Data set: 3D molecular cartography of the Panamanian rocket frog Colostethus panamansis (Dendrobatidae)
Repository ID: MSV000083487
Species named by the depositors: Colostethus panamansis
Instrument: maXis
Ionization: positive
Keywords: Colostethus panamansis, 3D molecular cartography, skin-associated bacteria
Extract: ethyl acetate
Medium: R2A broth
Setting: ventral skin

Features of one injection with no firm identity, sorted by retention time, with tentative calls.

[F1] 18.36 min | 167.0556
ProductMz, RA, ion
167.0552, 22.7, C5H11O6+ precursor
153.0148, 10.4, 
151.0253, 100.0, C4H7O6+
134.0157, 9.3, 
133.0185, 23.9, 
131.9527, 10.2, 
124.0838, 11.8, 
120.9764, 14.0, 
115.9391, 8.3, 
114.9994, 11.7, 
103.0557, 13.8, 
Which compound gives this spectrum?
Likely formula C5H10O6 ([M+H]+, ion C5H11O6+). A better scan would help confirm this.

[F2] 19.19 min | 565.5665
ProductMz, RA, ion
565.5659, 10.9, C36H73N2O2+ precursor
563.3538, 9.3, 
563.2675, 9.5, 
463.2903, 7.4, 
359.2049, 7.3, 
327.3327, 18.9, 
311.3633, 7.6, 
311.3111, 10.6, 
310.3099, 100.0, C20H40NO+
309.3262, 16.0, C20H41N2+
299.3059, 22.6, C18H39N2O+
283.2842, 33.2, 
282.2794, 98.4, C18H36NO+
281.2961, 21.0, C18H37N2+
253.1489, 8.0, 
211.1288, 9.5, 
180.1102, 7.0, 
167.0676, 8.1, 
What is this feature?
Best ion formula, uncertain: C36H73N2O2+.
Candidates for C36H72N2O2 [M+H]+, with the chance of each: N-[2-(hexadecanoylamino)ethyl]octadecanamide, CCCCCCCCCCCCCCCCCC(=O)NCCNC(=O)CCCCCCCCCCCCCCC, p=38% | N-[4-(hexadecanoylamino)butyl]hexadecanamide, CCCCCCCCCCCCCCCC(=O)NCCCCNC(=O)CCCCCCCCCCCCCCC, p=4% | none of these, p=58%

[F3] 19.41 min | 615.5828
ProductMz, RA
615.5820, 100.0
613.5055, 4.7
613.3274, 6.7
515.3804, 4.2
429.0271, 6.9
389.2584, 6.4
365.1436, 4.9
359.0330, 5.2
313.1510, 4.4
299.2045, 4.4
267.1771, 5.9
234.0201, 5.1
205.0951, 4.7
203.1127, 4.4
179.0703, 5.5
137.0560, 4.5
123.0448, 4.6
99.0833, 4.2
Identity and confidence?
Composition C38H76N2NaO2+; not identified further. Another ion of the same compound would help confirm this.

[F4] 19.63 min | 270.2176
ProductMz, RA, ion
270.2172, 16.4, C14H28N3O2+ precursor
231.1430, 5.8, 
227.1457, 7.0, 
226.1664, 13.2, 
226.1452, 14.9, 
225.1577, 100.0, C12H21N2O2+
210.1132, 9.1, 
207.1506, 19.3, C12H19N2O+
179.1149, 12.7, 
169.1042, 7.7, 
169.0820, 12.3, 
169.0495, 6.2, 
168.1016, 24.3, C9H14NO2+
167.1168, 7.8, C9H15N2O+
140.1056, 12.0, C8H14NO+
126.0907, 12.4, C7H12NO+
112.0753, 8.0, C6H10NO+
98.0580, 10.1, 
Identity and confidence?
Best ion formula, uncertain: C14H28N3O2+.

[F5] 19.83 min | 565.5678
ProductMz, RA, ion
565.5650, 13.4, C36H73N2O2+ precursor
563.3540, 10.2, 
521.2664, 6.6, 
521.2250, 9.1, 
477.2190, 6.9, 
360.3403, 7.2, 
349.1674, 10.4, 
327.3406, 18.8, C20H43N2O+
311.3205, 16.0, 
310.3085, 100.0, C20H40NO+
309.3116, 16.1, C21H41O+
299.3040, 6.6, C18H39N2O+
282.2758, 51.3, 
282.2064, 7.6, 
281.2909, 30.4, 
223.1431, 6.6, 
212.1585, 9.6, 
123.0462, 12.6, 
Annotation?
Best ion formula, uncertain: C36H73N2O2+.
Candidates for C36H72N2O2 [M+H]+, with the chance of each: N-[2-(hexadecanoylamino)ethyl]octadecanamide, CCCCCCCCCCCCCCCCCC(=O)NCCNC(=O)CCCCCCCCCCCCCCC, p=21% | N-[4-(hexadecanoylamino)butyl]hexadecanamide, CCCCCCCCCCCCCCCC(=O)NCCCCNC(=O)CCCCCCCCCCCCCCC, p=13% | none of these, p=66%

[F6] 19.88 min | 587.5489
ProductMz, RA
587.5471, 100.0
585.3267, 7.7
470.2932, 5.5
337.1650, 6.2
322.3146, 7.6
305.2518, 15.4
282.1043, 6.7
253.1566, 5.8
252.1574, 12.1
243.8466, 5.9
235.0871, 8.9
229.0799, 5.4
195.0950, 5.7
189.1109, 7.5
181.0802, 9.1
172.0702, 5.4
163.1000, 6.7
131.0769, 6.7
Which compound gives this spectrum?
Composition C36H72N2NaO2+; not identified further. Another ion of the same compound would help confirm this.

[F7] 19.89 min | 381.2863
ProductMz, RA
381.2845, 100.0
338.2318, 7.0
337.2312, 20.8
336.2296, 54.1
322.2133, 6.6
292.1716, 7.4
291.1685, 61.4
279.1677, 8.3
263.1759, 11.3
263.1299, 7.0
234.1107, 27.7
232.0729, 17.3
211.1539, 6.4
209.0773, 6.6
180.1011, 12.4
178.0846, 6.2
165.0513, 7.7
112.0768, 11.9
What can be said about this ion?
Best ion formula, uncertain: C20H37N4O3+. A better scan would help confirm this.

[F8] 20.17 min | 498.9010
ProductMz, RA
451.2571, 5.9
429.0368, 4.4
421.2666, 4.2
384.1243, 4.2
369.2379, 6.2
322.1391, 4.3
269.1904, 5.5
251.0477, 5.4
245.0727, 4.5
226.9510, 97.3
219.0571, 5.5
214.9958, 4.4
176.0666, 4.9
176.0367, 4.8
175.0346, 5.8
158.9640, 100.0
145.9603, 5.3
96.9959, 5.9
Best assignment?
Likely inorganic or metal-containing ion. A better scan would help confirm this.

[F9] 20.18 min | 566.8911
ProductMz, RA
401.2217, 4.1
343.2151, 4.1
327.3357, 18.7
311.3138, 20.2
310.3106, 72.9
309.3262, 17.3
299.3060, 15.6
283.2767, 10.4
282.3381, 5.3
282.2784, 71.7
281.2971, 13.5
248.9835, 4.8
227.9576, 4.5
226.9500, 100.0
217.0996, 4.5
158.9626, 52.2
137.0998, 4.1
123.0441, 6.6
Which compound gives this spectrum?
Likely salt cluster ion: C8O8F12Na5+.

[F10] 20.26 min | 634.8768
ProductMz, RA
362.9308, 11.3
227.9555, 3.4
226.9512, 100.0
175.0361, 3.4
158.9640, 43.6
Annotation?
Likely inorganic or metal-containing ion.

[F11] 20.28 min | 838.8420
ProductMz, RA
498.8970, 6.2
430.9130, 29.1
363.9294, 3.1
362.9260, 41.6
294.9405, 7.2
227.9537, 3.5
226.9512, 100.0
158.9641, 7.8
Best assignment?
Likely salt cluster ion: C12H8O20F6Na11+.

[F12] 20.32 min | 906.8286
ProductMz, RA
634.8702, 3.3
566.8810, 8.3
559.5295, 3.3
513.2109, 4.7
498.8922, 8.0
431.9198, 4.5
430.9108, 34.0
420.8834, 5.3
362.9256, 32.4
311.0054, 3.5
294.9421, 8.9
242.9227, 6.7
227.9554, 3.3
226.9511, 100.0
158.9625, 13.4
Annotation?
Likely salt cluster ion: C13H13O26Na14+.

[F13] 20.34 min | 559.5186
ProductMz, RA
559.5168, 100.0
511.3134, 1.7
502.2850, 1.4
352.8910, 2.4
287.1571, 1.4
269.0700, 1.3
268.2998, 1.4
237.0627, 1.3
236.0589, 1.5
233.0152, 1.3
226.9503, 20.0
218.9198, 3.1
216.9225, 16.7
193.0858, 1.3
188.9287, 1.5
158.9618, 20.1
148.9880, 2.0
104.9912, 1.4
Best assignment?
Likely inorganic or metal-containing ion.

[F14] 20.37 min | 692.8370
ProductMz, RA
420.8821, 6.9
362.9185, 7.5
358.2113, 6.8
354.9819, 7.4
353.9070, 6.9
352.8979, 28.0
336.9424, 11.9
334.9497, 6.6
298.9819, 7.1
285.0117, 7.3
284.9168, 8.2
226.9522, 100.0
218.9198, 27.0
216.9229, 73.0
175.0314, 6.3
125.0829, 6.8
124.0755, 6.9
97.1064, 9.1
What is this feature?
Likely inorganic or metal-containing ion. A better scan would help confirm this.

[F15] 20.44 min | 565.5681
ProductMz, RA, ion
381.3125, 3.5, 
328.3465, 4.2, 
327.3367, 16.1, C20H43N2O+
311.3101, 11.3, 
310.3102, 80.9, C20H40NO+
309.3252, 14.1, C20H41N2+
299.3066, 13.1, C18H39N2O+
283.2829, 23.6, 
282.2785, 100.0, C18H36NO+
281.2937, 10.1, C18H37N2+
226.9514, 6.6, 
140.0737, 3.3, 
Annotation?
Tentatively N-[2-(hexadecanoylamino)ethyl]octadecanamide, CCCCCCCCCCCCCCCCCC(=O)NCCNC(=O)CCCCCCCCCCCCCCC or a related isomer (C36H72N2O2, [M+H]+).
Candidates for C36H72N2O2 [M+H]+, with the chance of each: N-[2-(hexadecanoylamino)ethyl]octadecanamide, CCCCCCCCCCCCCCCCCC(=O)NCCNC(=O)CCCCCCCCCCCCCCC, p=42% | none of these, p=58%

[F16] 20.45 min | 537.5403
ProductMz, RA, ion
509.8871, 7.1, 
485.2907, 6.4, 
478.1892, 7.2, 
443.1867, 6.9, 
310.3076, 6.2, C20H40NO+
299.3083, 32.3, C18H39N2O+
283.2793, 36.3, 
283.0300, 6.0, 
282.2771, 100.0, C18H36NO+
281.2948, 18.1, C18H37N2+
269.0280, 6.2, 
220.9322, 8.3, 
216.9250, 10.2, 
179.0678, 6.2, 
149.0204, 6.7, 
143.0430, 6.3, 
141.0844, 5.9, 
140.0668, 13.5, 
Identity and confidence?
Tentatively N-[2-(hexadecanoylamino)ethyl]hexadecanamide, CCCCCCCCCCCCCCCC(=O)NCCNC(=O)CCCCCCCCCCCCCCC or a related isomer (C34H68N2O2, [M+H]+). Likely class: Fatty Acyls. A better scan would help confirm this.
Candidates for C34H68N2O2 [M+H]+, with the chance of each: N-[2-(hexadecanoylamino)ethyl]hexadecanamide, CCCCCCCCCCCCCCCC(=O)NCCNC(=O)CCCCCCCCCCCCCCC, p=59% | none of these, p=41%
